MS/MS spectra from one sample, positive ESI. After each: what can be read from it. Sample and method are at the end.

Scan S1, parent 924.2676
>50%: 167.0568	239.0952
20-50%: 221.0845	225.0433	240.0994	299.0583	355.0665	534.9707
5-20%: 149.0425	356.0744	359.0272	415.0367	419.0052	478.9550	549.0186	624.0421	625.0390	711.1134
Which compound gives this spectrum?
Reads as siloxane background ion. Elutes at 10.5 min.

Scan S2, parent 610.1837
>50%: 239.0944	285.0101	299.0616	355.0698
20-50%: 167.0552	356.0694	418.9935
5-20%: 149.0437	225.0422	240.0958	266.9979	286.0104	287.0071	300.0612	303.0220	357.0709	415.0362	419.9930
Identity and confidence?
Reads as siloxane background ion. Elutes at 10.6 min.

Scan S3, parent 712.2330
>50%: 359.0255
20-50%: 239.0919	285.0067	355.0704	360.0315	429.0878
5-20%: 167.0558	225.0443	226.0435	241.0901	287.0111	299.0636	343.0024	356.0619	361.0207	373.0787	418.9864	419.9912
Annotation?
Reads as siloxane background ion. This scan alone may not settle the call. Elutes at 10.7 min.

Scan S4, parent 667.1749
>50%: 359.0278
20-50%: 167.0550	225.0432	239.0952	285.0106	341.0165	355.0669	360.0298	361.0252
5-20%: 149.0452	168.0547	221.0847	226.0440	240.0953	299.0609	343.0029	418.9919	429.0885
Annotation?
Reads as siloxane background ion. Elutes at 10.7 min.

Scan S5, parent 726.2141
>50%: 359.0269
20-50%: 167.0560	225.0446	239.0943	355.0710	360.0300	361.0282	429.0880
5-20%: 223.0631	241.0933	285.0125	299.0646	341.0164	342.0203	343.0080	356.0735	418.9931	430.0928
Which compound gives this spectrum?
Reads as siloxane background ion. Elutes at 10.7 min.

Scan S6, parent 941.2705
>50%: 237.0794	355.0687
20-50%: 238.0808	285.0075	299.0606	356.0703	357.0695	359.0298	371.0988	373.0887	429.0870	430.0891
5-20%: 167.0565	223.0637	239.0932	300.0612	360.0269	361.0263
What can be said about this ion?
Reads as siloxane background ion. Elutes at 10.9 min.

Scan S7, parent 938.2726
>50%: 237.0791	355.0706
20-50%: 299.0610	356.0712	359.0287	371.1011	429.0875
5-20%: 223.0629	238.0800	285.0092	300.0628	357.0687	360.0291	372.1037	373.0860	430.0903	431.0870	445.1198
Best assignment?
Reads as siloxane background ion. Elutes at 11.0 min.

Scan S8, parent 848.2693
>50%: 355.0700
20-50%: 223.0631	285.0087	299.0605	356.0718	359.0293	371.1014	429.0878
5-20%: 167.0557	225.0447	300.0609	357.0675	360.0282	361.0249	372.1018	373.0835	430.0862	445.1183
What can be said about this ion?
Reads as siloxane background ion. Elutes at 11.0 min.

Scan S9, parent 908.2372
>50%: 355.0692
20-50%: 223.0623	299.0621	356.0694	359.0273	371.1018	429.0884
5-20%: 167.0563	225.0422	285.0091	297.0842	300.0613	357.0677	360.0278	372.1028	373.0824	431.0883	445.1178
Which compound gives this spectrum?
Reads as siloxane background ion. Elutes at 11.0 min.

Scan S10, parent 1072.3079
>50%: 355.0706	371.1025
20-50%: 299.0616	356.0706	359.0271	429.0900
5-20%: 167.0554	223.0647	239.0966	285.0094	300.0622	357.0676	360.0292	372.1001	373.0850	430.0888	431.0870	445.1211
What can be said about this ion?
Reads as siloxane background ion. Elutes at 11.1 min.

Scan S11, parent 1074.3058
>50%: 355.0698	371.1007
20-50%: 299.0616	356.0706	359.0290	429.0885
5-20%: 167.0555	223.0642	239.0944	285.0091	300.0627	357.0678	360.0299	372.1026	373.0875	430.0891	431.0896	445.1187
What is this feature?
Reads as siloxane background ion. Elutes at 11.1 min.

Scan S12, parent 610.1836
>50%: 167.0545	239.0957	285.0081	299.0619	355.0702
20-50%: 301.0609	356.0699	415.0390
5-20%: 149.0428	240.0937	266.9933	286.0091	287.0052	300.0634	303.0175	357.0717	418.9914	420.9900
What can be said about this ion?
Reads as siloxane background ion. This scan alone may not settle the call. Elutes at 11.2 min.

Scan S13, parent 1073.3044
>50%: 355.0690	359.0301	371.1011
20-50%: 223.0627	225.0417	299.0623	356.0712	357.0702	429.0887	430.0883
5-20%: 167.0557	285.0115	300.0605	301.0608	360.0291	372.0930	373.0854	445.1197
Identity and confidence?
Reads as siloxane background ion. Elutes at 11.2 min.

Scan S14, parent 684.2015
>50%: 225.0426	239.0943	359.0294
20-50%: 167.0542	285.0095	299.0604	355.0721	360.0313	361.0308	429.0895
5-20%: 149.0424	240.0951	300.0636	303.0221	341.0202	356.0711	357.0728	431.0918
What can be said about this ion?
Reads as siloxane background ion. Elutes at 11.2 min.

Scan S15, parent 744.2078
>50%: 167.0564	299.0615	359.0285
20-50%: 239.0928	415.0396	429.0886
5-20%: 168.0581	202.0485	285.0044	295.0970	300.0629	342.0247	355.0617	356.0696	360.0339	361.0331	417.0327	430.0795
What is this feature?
Reads as siloxane background ion. Elutes at 11.3 min.

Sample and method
Instrument: maXis
Study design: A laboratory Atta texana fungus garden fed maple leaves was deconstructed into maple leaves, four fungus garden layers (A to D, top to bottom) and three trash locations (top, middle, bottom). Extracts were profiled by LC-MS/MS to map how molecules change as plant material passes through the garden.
Run details: run type: blank; method: C18 reversed phase LC, maXis Q-TOF, ESI positive
Dataset: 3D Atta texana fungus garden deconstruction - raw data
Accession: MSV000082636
